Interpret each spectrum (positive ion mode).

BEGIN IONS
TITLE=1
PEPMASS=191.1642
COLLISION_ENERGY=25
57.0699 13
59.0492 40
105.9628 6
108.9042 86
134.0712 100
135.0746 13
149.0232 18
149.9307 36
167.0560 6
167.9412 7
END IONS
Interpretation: Tentative composition C10H23O3+. This spectrum alone may not be enough to confirm it. Much of the strong signal is not assigned to this ion. Elutes at 18.3 min.

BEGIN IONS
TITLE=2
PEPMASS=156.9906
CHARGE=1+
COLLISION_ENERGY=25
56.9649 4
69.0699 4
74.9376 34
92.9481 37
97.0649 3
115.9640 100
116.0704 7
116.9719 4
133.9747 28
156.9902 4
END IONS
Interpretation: Reads as inorganic or metal-containing ion. Elutes at 18.3 min.

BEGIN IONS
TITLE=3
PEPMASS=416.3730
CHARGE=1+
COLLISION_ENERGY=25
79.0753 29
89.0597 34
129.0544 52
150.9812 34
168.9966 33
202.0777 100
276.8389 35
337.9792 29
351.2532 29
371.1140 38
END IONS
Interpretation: Likely formula C24H46O4 ([M+NH4]+, ion C24H50NO4+). Elutes at 18.4 min.

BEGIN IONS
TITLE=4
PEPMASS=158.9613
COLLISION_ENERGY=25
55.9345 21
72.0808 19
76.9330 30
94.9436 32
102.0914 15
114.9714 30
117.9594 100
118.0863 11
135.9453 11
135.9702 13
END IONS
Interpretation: Reads as inorganic or metal-containing ion. Elutes at 18.5 min.

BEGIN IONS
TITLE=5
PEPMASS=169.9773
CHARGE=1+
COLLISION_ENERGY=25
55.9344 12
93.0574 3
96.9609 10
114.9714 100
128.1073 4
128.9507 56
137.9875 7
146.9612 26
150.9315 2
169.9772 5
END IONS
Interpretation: Reads as inorganic or metal-containing ion. Elutes at 18.5 min.

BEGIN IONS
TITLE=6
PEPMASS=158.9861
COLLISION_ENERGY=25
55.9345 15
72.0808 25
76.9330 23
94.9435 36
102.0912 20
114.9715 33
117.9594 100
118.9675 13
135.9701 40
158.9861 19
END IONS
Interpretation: Reads as inorganic or metal-containing ion. The spectrum may be mixed. Elutes at 18.5 min.

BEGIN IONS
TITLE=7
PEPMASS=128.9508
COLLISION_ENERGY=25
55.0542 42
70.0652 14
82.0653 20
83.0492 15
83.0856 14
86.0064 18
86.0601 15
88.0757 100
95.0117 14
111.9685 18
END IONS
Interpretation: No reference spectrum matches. No formula scored well. The spectrum may be mixed. Elutes at 18.5 min.

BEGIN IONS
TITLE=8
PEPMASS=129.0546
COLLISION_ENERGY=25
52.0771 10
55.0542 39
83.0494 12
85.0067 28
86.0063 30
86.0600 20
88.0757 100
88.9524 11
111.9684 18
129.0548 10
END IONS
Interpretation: Composition C6H9O3+; not identified further. Possibly formed in the source. Much of the strong signal is not assigned to this ion. Elutes at 18.6 min.

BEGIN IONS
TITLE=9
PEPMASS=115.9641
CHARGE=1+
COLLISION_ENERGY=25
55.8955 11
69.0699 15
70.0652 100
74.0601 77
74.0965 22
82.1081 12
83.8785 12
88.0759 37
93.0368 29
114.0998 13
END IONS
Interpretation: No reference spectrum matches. No formula scored well. Elutes at 18.6 min.

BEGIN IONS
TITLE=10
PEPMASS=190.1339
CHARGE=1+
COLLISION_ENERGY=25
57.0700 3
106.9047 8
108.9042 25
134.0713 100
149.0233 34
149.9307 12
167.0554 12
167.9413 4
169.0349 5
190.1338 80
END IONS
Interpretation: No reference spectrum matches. No formula scored well. Neutral losses: C4H8 to 134.0713. Small ions: 134.0713 C7H8N3+. Elutes at 18.8 min.

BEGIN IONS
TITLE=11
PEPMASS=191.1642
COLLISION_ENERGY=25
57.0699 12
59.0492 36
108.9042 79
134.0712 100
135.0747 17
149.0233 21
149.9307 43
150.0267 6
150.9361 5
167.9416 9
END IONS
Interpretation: Tentative composition C10H23O3+. This spectrum alone may not be enough to confirm it. Much of the strong signal is not assigned to this ion. The spectrum may be mixed. Elutes at 18.8 min.

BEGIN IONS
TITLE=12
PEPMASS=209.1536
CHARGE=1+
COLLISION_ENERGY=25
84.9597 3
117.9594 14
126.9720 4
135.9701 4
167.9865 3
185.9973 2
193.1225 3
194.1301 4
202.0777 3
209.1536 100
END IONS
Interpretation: Tentative composition C13H21O2+. This spectrum alone may not be enough to confirm it. Elutes at 18.8 min.

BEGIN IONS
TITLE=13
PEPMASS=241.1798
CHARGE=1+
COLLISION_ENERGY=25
55.0543 42 C4H7+
83.0492 25 C5H7O+
97.0284 28 C5H5O2+
101.0596 100 C5H9O2+
111.0440 51 C6H7O2+
150.9159 22
150.9347 38
150.9543 28
202.0777 62
204.1399 21
END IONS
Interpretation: Composition C14H25O3+; not identified further. This scan alone may not settle the call. Elutes at 18.8 min.
Possible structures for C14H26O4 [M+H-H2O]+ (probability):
- 0.27 dibutyladipate, CCCCOC(=O)CCCCC(=O)OCCCC
- 0.73 none of these

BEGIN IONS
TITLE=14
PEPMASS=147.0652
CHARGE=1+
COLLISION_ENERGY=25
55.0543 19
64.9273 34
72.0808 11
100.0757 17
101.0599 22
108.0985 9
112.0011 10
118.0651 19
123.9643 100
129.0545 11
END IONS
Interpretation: Composition C6H11O4+; not identified further. Much of the strong signal is not assigned to this ion. Elutes at 18.9 min.

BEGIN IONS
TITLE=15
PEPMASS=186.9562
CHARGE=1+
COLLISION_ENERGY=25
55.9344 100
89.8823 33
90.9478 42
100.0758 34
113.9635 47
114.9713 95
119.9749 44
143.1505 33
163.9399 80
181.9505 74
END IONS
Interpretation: Reads as inorganic or metal-containing ion. Elutes at 18.9 min.

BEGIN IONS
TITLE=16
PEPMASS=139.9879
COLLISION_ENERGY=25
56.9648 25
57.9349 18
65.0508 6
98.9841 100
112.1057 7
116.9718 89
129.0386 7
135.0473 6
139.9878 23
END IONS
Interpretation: Reads as inorganic or metal-containing ion. Elutes at 18.9 min.

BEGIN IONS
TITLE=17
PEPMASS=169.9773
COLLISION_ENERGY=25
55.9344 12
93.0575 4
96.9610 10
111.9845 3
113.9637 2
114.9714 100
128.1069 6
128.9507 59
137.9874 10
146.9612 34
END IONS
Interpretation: Reads as inorganic or metal-containing ion. Elutes at 19.0 min.

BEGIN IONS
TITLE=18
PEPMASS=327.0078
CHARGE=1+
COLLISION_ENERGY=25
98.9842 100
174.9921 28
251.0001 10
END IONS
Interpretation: Tentative composition C9H19Cl3O4P+. Elutes at 19.1 min.
Possible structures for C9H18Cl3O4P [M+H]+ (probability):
- 0.19 Tris(2-chloropropyl) phosphate, CC(Cl)COP(=O)(OCC(C)Cl)OCC(C)Cl
- 0.17 Tris(1-chloro-2-propyl)phosphate, CC(CCl)OP(=O)(OC(C)CCl)OC(C)CCl
- 0.06 bis(1-chloropropan-2-yl) 2-chloropropyl phosphate, CC(Cl)COP(=O)(OC(C)CCl)OC(C)CCl
- 0.04 1-chloropropan-2-yl bis(2-chloropropyl) phosphate, CC(Cl)COP(=O)(OCC(C)Cl)OC(C)CCl
- 0.04 Tris(3-chloropropyl) phosphate, O=P(OCCCCl)(OCCCCl)OCCCCl
- 0.50 none of these

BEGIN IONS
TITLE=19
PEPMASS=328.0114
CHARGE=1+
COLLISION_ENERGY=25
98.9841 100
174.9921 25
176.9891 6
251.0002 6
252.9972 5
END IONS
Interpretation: Tentative composition C9H19Cl3O4P+. The selected precursor is its M+1 isotope peak. Elutes at 19.1 min.

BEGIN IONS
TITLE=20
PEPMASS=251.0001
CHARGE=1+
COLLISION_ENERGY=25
59.0493 16 C3H7O+
71.0533 7
90.0452 7
98.9842 100
143.1492 6
150.9363 9
161.0181 6
196.0609 11
202.0777 21
224.0921 12
END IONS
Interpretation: Likely formula C6H13Cl2O4P ([M+H]+, ion C6H14Cl2O4P+). Elutes at 19.1 min.
Possible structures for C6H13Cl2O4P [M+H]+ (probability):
- 0.45 Bis-(1-chloro-2-propyl) phosphate, CC(CCl)OP(=O)(O)OC(C)CCl
- 0.55 none of these

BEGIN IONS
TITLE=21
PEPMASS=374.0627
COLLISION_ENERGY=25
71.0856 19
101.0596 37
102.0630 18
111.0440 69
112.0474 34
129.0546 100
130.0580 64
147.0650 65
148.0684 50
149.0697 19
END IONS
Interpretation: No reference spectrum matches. No formula scored well. Small ions: 129.0546 C6H9O3+, 111.0440 C6H7O2+, 101.0596 C5H9O2+, 71.0856 C5H11+. The spectrum may be mixed. Elutes at 19.1 min.

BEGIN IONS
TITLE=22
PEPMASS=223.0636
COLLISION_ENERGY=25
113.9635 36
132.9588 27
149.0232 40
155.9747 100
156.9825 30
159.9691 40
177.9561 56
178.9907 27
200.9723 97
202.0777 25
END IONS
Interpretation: Reads as inorganic or metal-containing ion. This scan alone may not settle the call. Elutes at 19.2 min.

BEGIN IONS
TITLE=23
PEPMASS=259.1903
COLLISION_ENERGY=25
55.0543 13 C4H7+
57.0699 100 C4H9+
71.0856 24 C5H11+
83.0492 10 C5H7O+
101.0596 96 C5H9O2+
111.0440 70 C6H7O2+
129.0546 99 C6H9O3+
147.0650 58 C6H11O4+
202.0777 22
217.9567 13
END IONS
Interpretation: [M+H]+ of C14H26O4; probably Mono(2-ethylhexyl) adipate, CCCCC(CC)COC(=O)CCCCC(=O)O or a near isomer. Class: Fatty Acyls. Elutes at 19.2 min.
Possible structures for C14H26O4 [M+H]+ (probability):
- 0.20 Mono(2-ethylhexyl) adipate, CCCCC(CC)COC(=O)CCCCC(=O)O
- 0.04 Diisobutyl adipate, CC(C)COC(=O)CCCCC(=O)OCC(C)C
- 0.76 none of these

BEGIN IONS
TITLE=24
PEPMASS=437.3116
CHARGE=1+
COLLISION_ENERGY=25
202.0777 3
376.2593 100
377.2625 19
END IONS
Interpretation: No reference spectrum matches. Ranked ion formulas (unconfirmed): C23H41N4O4+ (score 0.43, explains 70%). Elutes at 19.2 min.

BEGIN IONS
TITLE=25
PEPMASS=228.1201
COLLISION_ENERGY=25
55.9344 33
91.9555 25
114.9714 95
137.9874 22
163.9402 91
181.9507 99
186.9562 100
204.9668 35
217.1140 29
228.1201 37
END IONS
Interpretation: Reads as inorganic or metal-containing ion. Elutes at 19.2 min.

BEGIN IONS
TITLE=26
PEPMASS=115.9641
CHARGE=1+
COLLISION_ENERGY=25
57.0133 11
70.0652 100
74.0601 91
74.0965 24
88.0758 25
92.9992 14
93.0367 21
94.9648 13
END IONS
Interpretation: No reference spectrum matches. No formula scored well. Elutes at 19.3 min.

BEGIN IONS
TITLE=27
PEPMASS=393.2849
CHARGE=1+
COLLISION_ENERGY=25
376.2587 100 C21H34N3O3+ loss of NH3
377.2625 14
END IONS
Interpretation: Likely formula C21H33N3O3 ([M+NH4]+, ion C21H37N4O3+). Class: Benzene and substituted derivatives. Elutes at 19.3 min.
Possible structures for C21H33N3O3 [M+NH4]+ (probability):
- 0.56 CC(C)(C)C(=O)Nc1cc(NC(=O)C(C)(C)C)cc(NC(=O)C(C)(C)C)c1
- 0.05 N-[3,5-bis(2-methylbutanoylamino)phenyl]-2-methylbutanamide, CCC(C)C(=O)Nc1cc(NC(=O)C(C)CC)cc(NC(=O)C(C)CC)c1
- 0.39 none of these

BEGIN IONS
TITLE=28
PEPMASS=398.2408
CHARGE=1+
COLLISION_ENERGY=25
71.0857 1 C5H11+
85.1013 1 C6H13+
101.0598 1 C5H9O2+
111.0442 2 C6H7O2+
129.0547 3 C6H9O3+
147.0652 2
202.0777 1
255.1957 1 C15H27O3+
398.2412 100 C21H33N3NaO3+ precursor
END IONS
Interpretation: Likely CC(C)(C)C(=O)Nc1cc(NC(=O)C(C)(C)C)cc(NC(=O)C(C)(C)C)c1 (C21H33N3O3, [M+Na]+). This ion alone may not settle the call. Elutes at 19.3 min.

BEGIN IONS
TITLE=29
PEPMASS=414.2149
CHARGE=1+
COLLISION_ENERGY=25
79.8782 1
129.0548 4 C6H9O3+
150.9372 3
151.0868 2 C8H11N2O+
202.0777 5
359.1292 2
414.2151 100 C21H33KN3O3+ precursor
END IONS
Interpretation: Likely CC(C)(C)C(=O)Nc1cc(NC(=O)C(C)(C)C)cc(NC(=O)C(C)(C)C)c1 (C21H33N3O3, [M+K]+). This ion alone may not settle the call. Elutes at 19.3 min.

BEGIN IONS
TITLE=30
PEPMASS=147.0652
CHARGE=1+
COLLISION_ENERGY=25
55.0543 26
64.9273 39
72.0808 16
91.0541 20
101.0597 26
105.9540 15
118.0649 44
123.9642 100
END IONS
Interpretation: Composition C6H11O4+; not identified further. Much of the strong signal is not assigned to this ion. Elutes at 19.4 min.

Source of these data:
Organism or sample type: Homo sapiens
MS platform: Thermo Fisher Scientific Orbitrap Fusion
Material: breast milk
Extract: methanol
Clinical group: maternal vitamin D sufficient (25-D >45 ng/mL)
Sample metadata: vitamin d status: High; sample source: Maternal Breast Milk MS Ionization
Dataset: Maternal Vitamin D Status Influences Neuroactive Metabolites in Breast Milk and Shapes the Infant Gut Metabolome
